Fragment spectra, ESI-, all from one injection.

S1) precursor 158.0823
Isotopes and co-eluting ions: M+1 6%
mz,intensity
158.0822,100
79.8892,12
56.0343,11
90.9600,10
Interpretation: Best ion formula, uncertain: C7H12NO3-. Observed at 14.4 min. Energy setting: 25.

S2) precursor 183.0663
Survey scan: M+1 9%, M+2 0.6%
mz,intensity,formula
139.0763,100,C8H11O2- loss of CO2
183.0663,62,C9H11O4- precursor
Interpretation: Likely formula C9H12O4 ([M-H]-, ion C9H11O4-). A better scan would help confirm this. Observed at 14.4 min. Energy setting: 25.
Structure candidates for C9H12O4 [M-H]-, most likely first: 4-methylidene-5-oxo-2-propyloxolane-3-carboxylic acid, C=C1C(=O)OC(CCC)C1C(=O)O: 6% | 1-methylcyclohex-4-ene-1,2-dicarboxylic acid, CC1(C(=O)O)CC=CCC1C(=O)O: 4% | something else: 90%

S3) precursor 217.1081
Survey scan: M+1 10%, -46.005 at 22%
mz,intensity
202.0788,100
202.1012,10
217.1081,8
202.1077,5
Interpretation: Composition C10H17O5-; not identified further. Much of the strong signal is not assigned to this ion. Observed at 14.5 min. Energy setting: 25.

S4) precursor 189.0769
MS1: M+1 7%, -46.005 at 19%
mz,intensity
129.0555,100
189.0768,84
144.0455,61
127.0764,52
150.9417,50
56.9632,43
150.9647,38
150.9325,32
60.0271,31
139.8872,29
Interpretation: Composition C8H13O5-; not identified further. Much of the strong signal is not assigned to this ion. Observed at 14.5 min. Energy setting: 25.

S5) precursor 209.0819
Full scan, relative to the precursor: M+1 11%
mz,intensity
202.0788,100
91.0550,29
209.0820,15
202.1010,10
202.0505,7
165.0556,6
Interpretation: Best ion formula, uncertain: C11H13O4-. Much of the strong signal is not assigned to this ion. Observed at 14.5 min. Energy setting: 25.

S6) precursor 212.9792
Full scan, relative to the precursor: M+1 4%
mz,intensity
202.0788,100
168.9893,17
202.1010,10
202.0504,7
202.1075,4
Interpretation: Composition C4F7O2-; not identified further. Much of the strong signal is not assigned to this ion. Observed at 14.5 min. Energy setting: 25.

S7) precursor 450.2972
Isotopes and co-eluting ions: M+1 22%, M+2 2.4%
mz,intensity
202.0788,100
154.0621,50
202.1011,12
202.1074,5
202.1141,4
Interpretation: Formula candidates: C24H40N3O5- (70% of fragment height). Top candidate: [M-H]- of C24H41N3O5. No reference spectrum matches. Observed at 14.6 min. Energy setting: 25.

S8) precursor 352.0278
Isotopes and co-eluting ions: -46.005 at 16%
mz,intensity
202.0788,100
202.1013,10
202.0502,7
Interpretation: Formula candidates: C18H10NO5S- (41% of fragment height). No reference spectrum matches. Observed at 14.6 min. Energy setting: 25.

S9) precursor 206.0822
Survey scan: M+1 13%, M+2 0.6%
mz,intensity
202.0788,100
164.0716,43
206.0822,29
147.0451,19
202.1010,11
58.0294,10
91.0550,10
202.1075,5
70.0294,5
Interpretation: Composition C11H12NO3-; not identified further. Much of the strong signal is not assigned to this ion. Observed at 14.7 min. Energy setting: 25.

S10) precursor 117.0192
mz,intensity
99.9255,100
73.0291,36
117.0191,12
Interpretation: Likely formula C4H6O4 ([M-H]-, ion C4H5O4-). The spectrum may be mixed. Observed at 14.7 min. Energy setting: 25.

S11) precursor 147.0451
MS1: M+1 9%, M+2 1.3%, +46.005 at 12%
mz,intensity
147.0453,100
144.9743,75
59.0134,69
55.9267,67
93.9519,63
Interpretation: Best ion formula, uncertain: C9H7O2-. Observed at 14.8 min. Energy setting: 25.

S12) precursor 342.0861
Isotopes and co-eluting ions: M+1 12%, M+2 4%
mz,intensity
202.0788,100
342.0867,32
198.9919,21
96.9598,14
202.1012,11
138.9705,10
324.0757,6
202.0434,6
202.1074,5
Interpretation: Formula candidates: C13H17N3O6P- (36% of fragment height). Top candidate: [M-H]- of C13H18N3O6P. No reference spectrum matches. Observed at 14.8 min. Energy setting: 25.

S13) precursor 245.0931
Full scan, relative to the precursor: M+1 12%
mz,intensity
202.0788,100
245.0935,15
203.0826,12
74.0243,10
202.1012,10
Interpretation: Likely formula C13H14N2O3 ([M-H]-, ion C13H13N2O3-). Much of the strong signal is not assigned to this ion. Observed at 14.8 min. Energy setting: 25.

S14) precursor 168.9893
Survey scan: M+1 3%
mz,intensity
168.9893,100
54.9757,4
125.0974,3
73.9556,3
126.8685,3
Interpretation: Reads as inorganic or metal-containing ion. Observed at 14.8 min. Energy setting: 25.

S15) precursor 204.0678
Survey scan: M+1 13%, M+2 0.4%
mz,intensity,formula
204.0666,100,C11H10NO3- precursor
202.0788,84,
158.0610,81,C10H8NO- loss of CH2O2
142.0660,25,C10H8N- loss of CH2O3
186.0560,21,C11H8NO2- loss of H2O
116.0503,20,C8H6N- loss of C3H4O3
130.0661,17,C9H8N- loss of C2H2O3
128.0503,14,C9H6N- loss of C2H4O3
72.9928,11,C2HO3-
202.1012,10,
Interpretation: Composition C11H10NO3-; not identified further. Observed at 14.9 min. Energy setting: 25.

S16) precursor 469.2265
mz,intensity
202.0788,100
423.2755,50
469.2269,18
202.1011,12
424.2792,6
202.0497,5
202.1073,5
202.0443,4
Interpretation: Probably not a sample metabolite as such: magnesium adduct ion, MgC18H36N3O8Na-. The spectrum may be mixed. Observed at 15.0 min. Energy setting: 25.

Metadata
Organism or sample type: Homo sapiens
Instrument: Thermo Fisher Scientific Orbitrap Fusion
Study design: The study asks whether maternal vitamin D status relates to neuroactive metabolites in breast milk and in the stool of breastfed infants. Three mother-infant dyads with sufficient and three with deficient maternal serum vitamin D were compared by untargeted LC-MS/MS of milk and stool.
Extract: methanol
Clinical group: maternal vitamin D deficient (25-D <20 ng/mL)
Material: infant stool
This injection: vitamin d status: Low; sample source: Infant Stool MS Ionization
Study: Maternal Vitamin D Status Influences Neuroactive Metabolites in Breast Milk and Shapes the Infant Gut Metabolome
